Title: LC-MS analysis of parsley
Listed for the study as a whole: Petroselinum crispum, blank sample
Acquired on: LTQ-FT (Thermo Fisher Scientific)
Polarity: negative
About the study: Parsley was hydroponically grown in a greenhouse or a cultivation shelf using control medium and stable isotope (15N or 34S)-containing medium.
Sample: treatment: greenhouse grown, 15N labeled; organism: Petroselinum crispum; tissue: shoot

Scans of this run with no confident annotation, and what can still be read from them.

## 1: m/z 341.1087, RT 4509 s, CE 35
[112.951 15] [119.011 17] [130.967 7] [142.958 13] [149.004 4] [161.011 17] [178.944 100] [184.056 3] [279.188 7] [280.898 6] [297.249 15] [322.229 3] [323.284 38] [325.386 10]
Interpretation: Best ion formula, uncertain: C12H21O11-. This scan alone may not settle the call. Some main peaks are unassigned, so the spectrum may be mixed.

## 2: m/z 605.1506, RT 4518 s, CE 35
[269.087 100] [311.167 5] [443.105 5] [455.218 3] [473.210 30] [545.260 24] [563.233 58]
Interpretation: Best ion formula, uncertain: C28H29O15-. This scan alone may not settle the call. Some main peaks are unassigned, so the spectrum may be mixed.

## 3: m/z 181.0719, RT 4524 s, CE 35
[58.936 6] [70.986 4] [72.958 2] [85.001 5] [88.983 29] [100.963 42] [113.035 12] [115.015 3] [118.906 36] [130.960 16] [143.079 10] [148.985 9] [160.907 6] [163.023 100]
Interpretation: Best ion formula, uncertain: C6H13O6-. Some main peaks are unassigned, so the spectrum may be mixed. The spectrum may be mixed.

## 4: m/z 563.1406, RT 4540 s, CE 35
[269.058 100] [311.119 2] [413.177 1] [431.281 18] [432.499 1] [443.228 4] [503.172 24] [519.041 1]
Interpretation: Best ion formula, uncertain: C26H27O14-. This scan alone may not settle the call. Some main peaks are unassigned, so the spectrum may be mixed.

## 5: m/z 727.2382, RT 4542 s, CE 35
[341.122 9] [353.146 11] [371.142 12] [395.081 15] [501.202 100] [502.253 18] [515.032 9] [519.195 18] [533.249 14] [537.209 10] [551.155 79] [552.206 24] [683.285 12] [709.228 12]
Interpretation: Mass differences fit H2O to 709.228. Tentative formulas, best first: C35H40ClN4O11- (score 0.11, explains 86%). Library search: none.

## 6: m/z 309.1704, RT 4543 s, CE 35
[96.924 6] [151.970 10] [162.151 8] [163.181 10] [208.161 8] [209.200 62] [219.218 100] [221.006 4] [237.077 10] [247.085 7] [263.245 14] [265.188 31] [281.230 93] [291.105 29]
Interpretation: Best ion formula, uncertain: C17H25O5-. This scan alone may not settle the call. Some main peaks are unassigned, so the spectrum may be mixed.

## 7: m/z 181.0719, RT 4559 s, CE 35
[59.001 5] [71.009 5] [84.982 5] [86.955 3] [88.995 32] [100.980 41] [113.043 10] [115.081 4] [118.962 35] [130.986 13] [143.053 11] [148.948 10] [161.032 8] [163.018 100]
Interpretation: Best ion formula, uncertain: C6H13O6-. Some main peaks are unassigned, so the spectrum may be mixed.

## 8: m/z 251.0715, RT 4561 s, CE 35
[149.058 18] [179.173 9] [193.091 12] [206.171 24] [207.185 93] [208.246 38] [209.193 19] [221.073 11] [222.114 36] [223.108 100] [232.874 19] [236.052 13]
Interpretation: Ion formula C16H11O3-; adduct and structure open. This scan alone may not settle the call.

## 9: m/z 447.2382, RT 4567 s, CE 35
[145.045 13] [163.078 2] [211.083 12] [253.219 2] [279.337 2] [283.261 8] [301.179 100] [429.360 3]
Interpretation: Best ion formula, uncertain: C25H35O7-.

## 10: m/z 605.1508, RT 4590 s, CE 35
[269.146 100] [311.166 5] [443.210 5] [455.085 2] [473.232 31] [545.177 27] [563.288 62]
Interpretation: Best ion formula, uncertain: C28H29O15-. This scan alone may not settle the call. Some main peaks are unassigned, so the spectrum may be mixed.

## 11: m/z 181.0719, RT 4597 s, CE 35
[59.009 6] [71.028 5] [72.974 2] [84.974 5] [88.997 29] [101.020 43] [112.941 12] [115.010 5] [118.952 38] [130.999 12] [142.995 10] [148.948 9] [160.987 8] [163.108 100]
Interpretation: Best ion formula, uncertain: C6H13O6-. Some main peaks are unassigned, so the spectrum may be mixed. The spectrum may be mixed.

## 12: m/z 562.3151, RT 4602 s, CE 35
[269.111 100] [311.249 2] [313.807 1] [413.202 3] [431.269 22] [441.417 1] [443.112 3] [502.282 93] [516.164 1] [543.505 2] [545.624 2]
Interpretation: Best ion formula, uncertain: C27H49NO9P-. This scan alone may not settle the call.
Fragment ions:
- 431.269 C25H37NO5-•

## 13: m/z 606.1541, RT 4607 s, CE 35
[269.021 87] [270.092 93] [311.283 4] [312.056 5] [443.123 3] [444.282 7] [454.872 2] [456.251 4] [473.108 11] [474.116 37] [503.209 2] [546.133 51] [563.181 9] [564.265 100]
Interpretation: Best ion formula, uncertain: C28H29O15-. The selected precursor is its M+1 isotope peak.

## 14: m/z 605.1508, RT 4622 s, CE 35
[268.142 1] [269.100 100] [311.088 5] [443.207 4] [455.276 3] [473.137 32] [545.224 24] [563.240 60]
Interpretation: Best ion formula, uncertain: C28H29O15-. This scan alone may not settle the call. Some main peaks are unassigned, so the spectrum may be mixed.

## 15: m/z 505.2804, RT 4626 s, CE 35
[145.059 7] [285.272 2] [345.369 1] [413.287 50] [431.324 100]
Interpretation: Best ion formula, uncertain: C28H41O8-. This scan alone may not settle the call. Some main peaks are unassigned, so the spectrum may be mixed.
